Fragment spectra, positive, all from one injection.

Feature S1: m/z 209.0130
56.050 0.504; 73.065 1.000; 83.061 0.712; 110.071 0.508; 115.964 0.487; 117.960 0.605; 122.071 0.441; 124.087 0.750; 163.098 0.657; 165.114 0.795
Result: Small ions: 73.065 C4H9O+. RT = 4.3 min

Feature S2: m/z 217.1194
110.072 0.467 = C5H8N3+; 122.071 0.485 = C6H8N3+ loss of C4H5N3; 134.071 0.865 = C7H8N3+ loss of C3H5N3; 135.067 0.586 = C6H7N4+ loss of C4H6N2; 136.087 0.499 = C7H10N3+ loss of C3H3N3; 149.082 0.426 = C7H9N4+ loss of C3H4N2; 175.098 1.000 = C9H11N4+ loss of CH2N2; 176.093 0.729 = C8H10N5+ loss of C2H3N; 215.126 0.570; 217.121 0.988 = C10H13N6+ (precursor)
Result: Ion formula probably C10H13N6+. RT = 4.3 min

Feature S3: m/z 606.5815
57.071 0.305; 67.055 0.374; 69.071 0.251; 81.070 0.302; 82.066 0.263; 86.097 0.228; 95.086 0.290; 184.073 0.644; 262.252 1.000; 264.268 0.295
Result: Small ions: 95.086 C7H11+, 86.097 C5H12N+, 82.066 C5H8N+, 81.070 C6H9+, 69.071 C5H9+, 67.055 C5H7+, 57.071 C4H9+. RT = 4.3 min

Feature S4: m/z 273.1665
70.066 0.164 = C4H8N+; 95.061 0.084 = C5H7N2+; 109.076 0.109 = C6H9N2+; 110.072 0.107 = C5H8N3+; 124.087 0.097 = C6H10N3+; 136.087 0.105 = C7H10N3+; 148.087 0.137 = C8H10N3+; 163.098 0.101 = C8H11N4+; 254.248 0.193; 273.167 1.000 = C10H21N6O3+ (precursor)
Result: Ion formula probably C10H21N6O3+. The call may need more than this one scan. RT = 4.4 min.
Structure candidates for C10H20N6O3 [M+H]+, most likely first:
NC(N)=NCCCC(N)C(=O)NCC(=O)NCC=O 7%
CC(=O)NC(CCCN=C(N)N)C(=O)NCC(N)=O (in silico) 6%
something else 87%

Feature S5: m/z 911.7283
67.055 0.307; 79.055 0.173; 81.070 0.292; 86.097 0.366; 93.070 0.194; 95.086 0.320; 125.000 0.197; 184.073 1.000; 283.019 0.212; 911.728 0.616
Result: Small ions: 95.086 C7H11+, 93.070 C7H9+, 86.097 C5H12N+, 81.070 C6H9+, 79.055 C6H7+, 67.055 C5H7+. RT = 4.4 min

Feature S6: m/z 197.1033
70.066 0.141 = C4H8N+; 74.097 0.157; 91.055 1.000; 110.072 0.197 = C5H8N3+ loss of C3H5NO2; 112.087 0.138 = C5H10N3+ loss of C3H3NO2; 113.082 0.254 = C4H9N4+ loss of C4H4O2; 137.082 0.179 = C6H9N4+ loss of C2H4O2; 151.098 0.116 = C7H11N4+ loss of CH2O2; 155.093 0.175 = C6H11N4O+ loss of C2H2O; 179.093 0.171 = C8H11N4O+ loss of H2O
Result: Ion C8H13N4O2+, likely [M+H]+ of C8H12N4O2; structure open. A better scan would help confirm this. RT = 4.4 min

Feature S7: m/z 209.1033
56.050 0.738 = C3H6N+; 73.065 0.977 = C4H9O+; 83.061 0.802 = C4H7N2+; 110.072 0.614 = C5H8N3+ loss of C4H5NO2; 122.071 0.577 = C6H8N3+ loss of C3H5NO2; 124.087 0.975 = C6H10N3+ loss of C3H3NO2; 150.102 0.571 = C8H12N3+ loss of CHNO2; 163.098 0.804 = C8H11N4+ loss of CH2O2; 165.113 1.000 = C8H13N4+ loss of CO2; 166.109 0.625
Result: Ion formula probably C9H13N4O2+. A better scan would help confirm this. RT = 4.4 min

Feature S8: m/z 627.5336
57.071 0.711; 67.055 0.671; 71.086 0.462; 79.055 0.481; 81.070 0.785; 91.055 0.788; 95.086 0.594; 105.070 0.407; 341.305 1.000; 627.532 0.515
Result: Tentative formulas, best first: C41H71O4+, score 0.88. If right, neutral C41H70O4, [M+H]+. Under C41H71O4+: fragment formulas: 341.305 C21H41O3+, 105.070 C8H9+, 95.086 C7H11+, 91.055 C7H7+, 81.070 C6H9+, 79.055 C6H7+, 71.086 C5H11+, 67.055 C5H7+, 57.071 C4H9+. RT = 4.4 min

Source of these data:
Species: Mus musculus
Mass spectrometer: Q Exactive
Method: C8 column, positive mode, Q Exactive
Material: heart slices
Extract: methanol-water (1:1)
Latitude and longitude as deposited: 35.19 N, 97.44 W
Title: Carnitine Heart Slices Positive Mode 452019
